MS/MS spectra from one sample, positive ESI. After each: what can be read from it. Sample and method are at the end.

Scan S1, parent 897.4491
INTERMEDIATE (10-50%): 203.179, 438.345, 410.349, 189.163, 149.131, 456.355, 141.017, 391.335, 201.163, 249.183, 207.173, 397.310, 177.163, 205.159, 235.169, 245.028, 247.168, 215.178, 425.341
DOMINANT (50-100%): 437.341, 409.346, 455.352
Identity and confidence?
Ion formula probably C45H69O18+. Confidence 0.87. It comes off at 305 s.
Peaks:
141.017: C6H5O4+
149.131: C11H17+
177.163: C13H21+
189.163: C14H21+
201.163: C15H21+
203.179: C15H23+
205.159: C14H21O+
207.173: C14H23O+
215.178: C16H23+
235.169: C15H23O2+
245.028: C9H9O8+
247.168: C16H23O2+
249.183: C16H25O2+
391.335: C29H43+
397.310: C27H41O2+
409.346: C29H45O+
425.341: C29H45O2+
455.352: C30H47O3+

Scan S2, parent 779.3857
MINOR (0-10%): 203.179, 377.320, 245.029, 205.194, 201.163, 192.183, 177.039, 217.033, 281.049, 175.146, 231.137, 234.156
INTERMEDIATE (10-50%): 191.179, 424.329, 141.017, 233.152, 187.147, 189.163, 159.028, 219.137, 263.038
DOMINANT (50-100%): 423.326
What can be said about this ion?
Ion formula probably C40H59O15+. Confidence 0.74. It comes off at 313 s.
Peaks:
141.017: C6H5O4+
159.028: C6H7O5+
175.146: C13H19+
177.039: C6H9O6+
187.147: C14H19+
189.163: C14H21+
191.179: C14H23+
201.163: C15H21+
203.179: C15H23+
205.194: C15H25+
217.033: C8H9O7+
219.137: C14H19O2+
231.137: C15H19O2+
233.152: C15H21O2+
245.029: C9H9O8+
263.038: C9H11O9+
281.049: C9H13O10+

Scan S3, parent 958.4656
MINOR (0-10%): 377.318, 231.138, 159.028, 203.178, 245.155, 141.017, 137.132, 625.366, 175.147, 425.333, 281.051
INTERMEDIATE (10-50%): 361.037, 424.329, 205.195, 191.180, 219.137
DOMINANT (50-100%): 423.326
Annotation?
Ion C46H72NO20+, likely [M+NH4]+ of C46H68O20; structure open. Confidence 0.73. It comes off at 317 s.
Peaks:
137.132: C10H17+
141.017: C6H5O4+
159.028: C6H7O5+
175.147: C13H19+
191.180: C14H23+
203.178: C15H23+
219.137: C14H19O2+
231.138: C15H19O2+
361.037: C13H13O12+
377.318: C28H41+
625.366: C37H53O8+
Ranked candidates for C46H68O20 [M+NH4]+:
Betavulgaroside VIII, C=C1CCC2(C(=O)OC3OC(CO)C(O)C(O)C3O)CCC3(C)C(=CCC4C5(C)CCC(OC6OC(C(=O)O)C(O)C(OC(OCC(=O)O)C(O)C(=O)O)C6O)C(C)(C)C5CCC43C)C2C1 0.28
not listed 0.72

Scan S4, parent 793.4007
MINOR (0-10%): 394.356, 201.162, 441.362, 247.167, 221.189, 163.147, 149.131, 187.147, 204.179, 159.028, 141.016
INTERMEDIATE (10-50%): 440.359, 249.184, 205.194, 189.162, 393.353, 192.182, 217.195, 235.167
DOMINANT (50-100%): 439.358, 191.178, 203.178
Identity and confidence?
Ion formula probably C41H61O15+. Confidence 0.57. It comes off at 323 s.
Peaks:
141.016: C6H5O4+
149.131: C11H17+
159.028: C6H7O5+
163.147: C12H19+
187.147: C14H19+
189.162: C14H21+
191.178: C14H23+
201.162: C15H21+
203.178: C15H23+
205.194: C15H25+
217.195: C16H25+
221.189: C15H25O+
235.167: C15H23O2+
247.167: C16H23O2+
249.184: C16H25O2+
439.358: C30H47O2+
Ranked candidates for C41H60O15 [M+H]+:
Betavulgaroside II, CC1(C)CCC2(C(=O)O)CCC3(C)C(=CCC4C5(C)CCC(OC6OC(C(=O)O)C7OC(O)(C(=O)O)C(OCC(=O)O)OC7C6O)C(C)(C)C5CCC43C)C2C1 0.41
not listed 0.59

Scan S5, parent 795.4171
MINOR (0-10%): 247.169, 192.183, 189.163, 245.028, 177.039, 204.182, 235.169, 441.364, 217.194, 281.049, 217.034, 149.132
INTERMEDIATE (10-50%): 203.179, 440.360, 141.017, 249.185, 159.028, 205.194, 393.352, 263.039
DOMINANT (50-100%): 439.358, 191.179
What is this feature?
[M+H]+ of C41H62O15; a weak lead is Betavulgaroside IV, CC1(C)CCC2(C(=O)O)CCC3(C)C(=CCC4C5(C)CCC(OC6OC(C(=O)O)C(O)C(OC(OCC(=O)O)C(O)C(=O)O)C6O)C(C)(C)C5CCC43C)C2C1 or something close to it. Confidence 0.52. It comes off at 328 s.
Peaks:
141.017: C6H5O4+
149.132: C11H17+
159.028: C6H7O5+
177.039: C6H9O6+
189.163: C14H21+
191.179: C14H23+
203.179: C15H23+
205.194: C15H25+
217.034: C8H9O7+
217.194: C16H25+
235.169: C15H23O2+
245.028: C9H9O8+
247.169: C16H23O2+
249.185: C16H25O2+
263.039: C9H11O9+
281.049: C9H13O10+
393.352: C29H45+
439.358: C30H47O2+
Ranked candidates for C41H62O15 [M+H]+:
Betavulgaroside IV, CC1(C)CCC2(C(=O)O)CCC3(C)C(=CCC4C5(C)CCC(OC6OC(C(=O)O)C(O)C(OC(OCC(=O)O)C(O)C(=O)O)C6O)C(C)(C)C5CCC43C)C2C1 0.40
not listed 0.60

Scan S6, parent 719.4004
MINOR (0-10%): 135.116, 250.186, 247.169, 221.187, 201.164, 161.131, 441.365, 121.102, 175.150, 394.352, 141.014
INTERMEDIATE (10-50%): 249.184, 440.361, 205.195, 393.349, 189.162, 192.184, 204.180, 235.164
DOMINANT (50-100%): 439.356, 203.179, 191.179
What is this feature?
Ion C39H59O12+, likely [M+H]+ of C39H58O12; structure open. Confidence 0.77. It comes off at 329 s.
Peaks:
121.102: C9H13+
135.116: C10H15+
161.131: C12H17+
189.162: C14H21+
191.179: C14H23+
203.179: C15H23+
205.195: C15H25+
221.187: C15H25O+
247.169: C16H23O2+
249.184: C16H25O2+
393.349: C29H45+
439.356: C30H47O2+

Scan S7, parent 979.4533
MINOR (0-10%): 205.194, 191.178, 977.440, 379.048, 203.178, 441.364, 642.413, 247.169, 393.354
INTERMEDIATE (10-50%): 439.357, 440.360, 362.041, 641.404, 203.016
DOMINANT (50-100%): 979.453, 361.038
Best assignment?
[M+Na]+ of C47H72O20; probably Betavulgaroside III, CC1(C)CCC2(C(=O)OC3OC(CO)C(O)C(O)C3O)CCC3(C)C(=CCC4C5(C)CCC(OC6OC(C(=O)O)C(O)C(OC(OCC(=O)O)C(O)C(=O)O)C6O)C(C)(C)C5CCC43C)C2C1 or a near isomer. Confidence 0.76. It comes off at 329 s.
Peaks:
191.178: C14H23+
203.178: C15H23+
205.194: C15H25+
247.169: C16H23O2+
439.357: C30H47O2+
979.453: C47H72NaO20+ (precursor)
Ranked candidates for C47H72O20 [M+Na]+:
Betavulgaroside III, CC1(C)CCC2(C(=O)OC3OC(CO)C(O)C(O)C3O)CCC3(C)C(=CCC4C5(C)CCC(OC6OC(C(=O)O)C(O)C(OC(OCC(=O)O)C(O)C(=O)O)C6O)C(C)(C)C5CCC43C)C2C1 0.76
not listed 0.24

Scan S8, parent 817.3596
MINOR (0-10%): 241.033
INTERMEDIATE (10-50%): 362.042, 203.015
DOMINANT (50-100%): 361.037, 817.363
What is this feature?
Ion formula probably C40H58NaO16+. Confidence 0.66. It comes off at 337 s.
Peaks:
203.015: C5H8NaO7+
241.033: C10H9O7+
817.363: C40H58NaO16+ (precursor)

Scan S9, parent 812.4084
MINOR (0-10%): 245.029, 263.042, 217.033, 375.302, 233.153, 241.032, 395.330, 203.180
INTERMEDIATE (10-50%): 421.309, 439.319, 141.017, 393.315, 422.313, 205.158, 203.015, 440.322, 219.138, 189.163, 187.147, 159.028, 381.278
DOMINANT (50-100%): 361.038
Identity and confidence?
Ion formula probably C40H62NO16+. Confidence 0.53. It comes off at 338 s.
Peaks:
141.017: C6H5O4+
159.028: C6H7O5+
187.147: C14H19+
189.163: C14H21+
203.015: C7H7O7+
205.158: C14H21O+
217.033: C8H9O7+
219.138: C14H19O2+
233.153: C15H21O2+
241.032: C10H9O7+
245.029: C9H9O8+
361.038: C13H13O12+
375.302: C28H39+
381.278: C26H37O2+
395.330: C28H43O+
439.319: C29H43O3+

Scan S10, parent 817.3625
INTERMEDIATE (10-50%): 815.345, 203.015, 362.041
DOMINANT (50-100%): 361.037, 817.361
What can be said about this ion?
Ion formula probably C40H58NaO16+. Confidence 0.66. It comes off at 339 s.
Peaks:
203.015: C5H8NaO7+
817.361: C40H58NaO16+ (precursor)

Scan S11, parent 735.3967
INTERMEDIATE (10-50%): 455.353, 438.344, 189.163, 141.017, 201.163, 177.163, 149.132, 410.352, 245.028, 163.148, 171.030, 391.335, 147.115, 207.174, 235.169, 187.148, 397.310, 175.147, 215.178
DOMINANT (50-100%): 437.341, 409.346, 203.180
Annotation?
Ion C39H59O13+, likely [M+H]+ of C39H58O13; structure open. Confidence 0.76. It comes off at 356 s.
Peaks:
141.017: C6H5O4+
147.115: C11H15+
149.132: C11H17+
175.147: C13H19+
177.163: C13H21+
187.148: C14H19+
189.163: C14H21+
201.163: C15H21+
207.174: C14H23O+
215.178: C16H23+
235.169: C15H23O2+
245.028: C9H9O8+
391.335: C29H43+
397.310: C27H41O2+
409.346: C29H45O+
455.353: C30H47O3+

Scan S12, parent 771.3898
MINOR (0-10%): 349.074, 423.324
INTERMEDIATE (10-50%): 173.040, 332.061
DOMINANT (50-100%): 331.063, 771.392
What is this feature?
Ion C40H60NaO13+, likely [M+Na]+ of C40H60O13; structure open. Confidence 0.81. It comes off at 366 s.
Peaks:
173.040: C5H10NaO5+
423.324: C29H43O2+
771.392: C40H60NaO13+ (precursor)
Ranked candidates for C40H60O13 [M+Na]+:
Pfaffoside A, CC12CCC3(C(=O)O)C(C1)C1=CCC4C5(C)CCC(OC6OC(C(=O)O)C(O)C(O)C6OC6OCC(O)C(O)C6O)C(C)(C)C5CCC4(C)C1(C)CC23 0.30
CC12CCC3(C(=O)O)C(C1)C1=CCC4C5(C)CCC(OC6OC(C(=O)O)C(O)C(OC7OCC(O)C(O)C7O)C6O)C(C)(C)C5CCC4(C)C1(C)CC23 0.06
C=C1CCC2(C(=O)O)CCC3(C)C(=CCC4C5(C)CCC(OC6OC(C(=O)O)C(O)C(OC7OCC(O)C(O)C7O)C6O)C(C)(C)C5CCC43C)C2C1 0.04
not listed 0.60

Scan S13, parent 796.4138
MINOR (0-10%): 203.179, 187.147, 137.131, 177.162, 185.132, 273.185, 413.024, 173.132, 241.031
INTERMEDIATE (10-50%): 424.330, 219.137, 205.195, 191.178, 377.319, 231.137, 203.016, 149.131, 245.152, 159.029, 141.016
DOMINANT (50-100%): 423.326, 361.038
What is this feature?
By mass alone: 149.131 C11H17+, 137.131 C10H17+. It comes off at 368 s.

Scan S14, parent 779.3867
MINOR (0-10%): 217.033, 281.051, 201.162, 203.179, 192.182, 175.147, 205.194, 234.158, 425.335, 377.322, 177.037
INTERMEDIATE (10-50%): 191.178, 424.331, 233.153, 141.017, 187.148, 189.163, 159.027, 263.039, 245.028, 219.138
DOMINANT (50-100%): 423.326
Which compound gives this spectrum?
Ion formula probably C40H59O15+. Confidence 0.74. It comes off at 369 s.
Peaks:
141.017: C6H5O4+
159.027: C6H7O5+
175.147: C13H19+
177.037: C6H9O6+
189.163: C14H21+
191.178: C14H23+
201.162: C15H21+
203.179: C15H23+
205.194: C15H25+
217.033: C8H9O7+
219.138: C14H19O2+
233.153: C15H21O2+
245.028: C9H9O8+
263.039: C9H11O9+
377.322: C21H45O5+

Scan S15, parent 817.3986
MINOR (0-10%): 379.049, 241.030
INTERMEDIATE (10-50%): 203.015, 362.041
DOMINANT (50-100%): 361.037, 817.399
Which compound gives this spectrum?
[M+Na]+ of C41H62O15; a weak lead is Betavulgaroside IV, CC1(C)CCC2(C(=O)O)CCC3(C)C(=CCC4C5(C)CCC(OC6OC(C(=O)O)C(O)C(OC(OCC(=O)O)C(O)C(=O)O)C6O)C(C)(C)C5CCC43C)C2C1 or something close to it. Confidence 0.55. It comes off at 389 s.
Peaks:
203.015: C5H8NaO7+
241.030: C8H10NaO7+
817.399: C41H62NaO15+ (precursor)
Ranked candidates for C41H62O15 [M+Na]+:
Betavulgaroside IV, CC1(C)CCC2(C(=O)O)CCC3(C)C(=CCC4C5(C)CCC(OC6OC(C(=O)O)C(O)C(OC(OCC(=O)O)C(O)C(=O)O)C6O)C(C)(C)C5CCC43C)C2C1 0.55
not listed 0.45

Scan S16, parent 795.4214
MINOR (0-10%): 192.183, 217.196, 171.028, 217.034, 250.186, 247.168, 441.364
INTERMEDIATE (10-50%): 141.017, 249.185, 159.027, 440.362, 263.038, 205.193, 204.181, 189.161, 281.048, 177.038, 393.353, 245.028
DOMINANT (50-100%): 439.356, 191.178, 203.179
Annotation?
[M+H]+ of C41H62O15; a weak lead is Betavulgaroside IV, CC1(C)CCC2(C(=O)O)CCC3(C)C(=CCC4C5(C)CCC(OC6OC(C(=O)O)C(O)C(OC(OCC(=O)O)C(O)C(=O)O)C6O)C(C)(C)C5CCC43C)C2C1 or something close to it. Confidence 0.52. It comes off at 392 s.
Peaks:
141.017: C6H5O4+
159.027: C6H7O5+
171.028: C7H7O5+
177.038: C6H9O6+
189.161: C14H21+
191.178: C14H23+
203.179: C15H23+
205.193: C15H25+
217.034: C8H9O7+
245.028: C9H9O8+
247.168: C16H23O2+
249.185: C16H25O2+
263.038: C9H11O9+
281.048: C9H13O10+
439.356: C30H47O2+
Ranked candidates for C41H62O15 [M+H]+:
Betavulgaroside IV, CC1(C)CCC2(C(=O)O)CCC3(C)C(=CCC4C5(C)CCC(OC6OC(C(=O)O)C(O)C(OC(OCC(=O)O)C(O)C(=O)O)C6O)C(C)(C)C5CCC43C)C2C1 0.40
not listed 0.60

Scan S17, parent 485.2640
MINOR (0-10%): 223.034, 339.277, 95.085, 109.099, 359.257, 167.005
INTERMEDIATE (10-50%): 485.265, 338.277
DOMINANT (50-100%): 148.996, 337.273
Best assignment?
[M+Na]+ of C23H43O7P; a weak lead is CCCCCC=CCC=CCCCCCCCC(=O)OCC(O)COP(=O)(O)OCC or something close to it. Confidence 0.52. It comes off at 443 s.
Peaks:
95.085: C7H11+
148.996: C2H7NaO4P+
167.005: C2H9NaO5P+
337.273: C21H37O3+
485.265: C23H43NaO7P+ (precursor)
Ranked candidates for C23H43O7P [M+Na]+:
CCCCCC=CCC=CCCCCCCCC(=O)OCC(O)COP(=O)(O)OCC 0.35
CCCCCC=CCC=CCCCCCCCC(=O)OCC(O)COP(=O)(OC)OC (in silico) 0.07
not listed 0.58

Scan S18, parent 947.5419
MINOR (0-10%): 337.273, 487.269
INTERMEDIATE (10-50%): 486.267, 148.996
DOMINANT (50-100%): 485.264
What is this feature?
Ion formula probably C46H86NaO14P2+. Confidence 0.85. It comes off at 448 s.
Peaks:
148.996: C2H7NaO4P+
337.273: C21H37O3+

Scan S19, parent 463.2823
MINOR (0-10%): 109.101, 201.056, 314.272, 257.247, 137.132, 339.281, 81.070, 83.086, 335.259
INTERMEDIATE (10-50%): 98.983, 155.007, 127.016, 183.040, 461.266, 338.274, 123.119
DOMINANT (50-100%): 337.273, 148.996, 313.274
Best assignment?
Ion C23H44O7P+, likely [M+H]+ of C23H43O7P; structure open. A better scan would help confirm this. Confidence 0.91. It comes off at 465 s.
Peaks:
81.070: C6H9+
83.086: C6H11+
98.983: H4O4P+
109.101: C8H13+
137.132: C10H17+
183.040: C5H12O5P+
257.247: C16H33O2+
313.274: C19H37O3+
337.273: C21H37O3+
Ranked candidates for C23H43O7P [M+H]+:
CCCCCC=CCC=CCCCCCCCC(=O)OCC(O)COP(=O)(O)OCC 0.45
CCCCCC=CCC=CCCCCCCCC(=O)OCC(O)COP(=O)(OC)OC (in silico) 0.04
CCCCCC=CCC=CCCCCCCCC(=O)OC(CO)COP(=O)(O)OCC (in silico) 0.03
not listed 0.48

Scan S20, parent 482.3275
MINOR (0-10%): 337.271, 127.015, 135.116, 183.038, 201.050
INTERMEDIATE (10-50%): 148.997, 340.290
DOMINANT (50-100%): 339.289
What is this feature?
Ion formula probably C23H49NO7P+. This ion alone may not settle the call. Confidence 0.73. It comes off at 479 s.
Peaks:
127.015: C2H8O4P+
135.116: C10H15+
201.050: C5H14O6P+
337.271: C21H37O3+
339.289: C21H39O3+

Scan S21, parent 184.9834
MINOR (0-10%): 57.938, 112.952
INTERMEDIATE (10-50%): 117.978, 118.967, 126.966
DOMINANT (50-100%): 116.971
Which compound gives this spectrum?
Likely inorganic or metal-containing ion. Confidence 0.80. It comes off at 692 s.

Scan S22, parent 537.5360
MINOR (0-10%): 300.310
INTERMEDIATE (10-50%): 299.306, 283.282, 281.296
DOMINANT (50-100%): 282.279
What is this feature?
[M+H]+ of C34H68N2O2; a weak lead is N-[2-(hexadecanoylamino)ethyl]hexadecanamide, CCCCCCCCCCCCCCCC(=O)NCCNC(=O)CCCCCCCCCCCCCCC or something close to it. A better scan would help confirm this. Confidence 0.60. It comes off at 717 s.
Peaks:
282.279: C18H36NO+
Ranked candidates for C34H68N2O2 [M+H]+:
N-[2-(hexadecanoylamino)ethyl]hexadecanamide, CCCCCCCCCCCCCCCC(=O)NCCNC(=O)CCCCCCCCCCCCCCC 0.60
not listed 0.40

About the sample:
Source given for the study: food metagenome
Mass spectrometer: maXis
Preparation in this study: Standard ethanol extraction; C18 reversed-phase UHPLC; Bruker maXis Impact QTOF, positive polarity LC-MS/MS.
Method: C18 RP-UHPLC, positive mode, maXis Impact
Extract: ethanol
Material: red chard, stem
Project: GFOP - Food - Plate20 fruit/veg
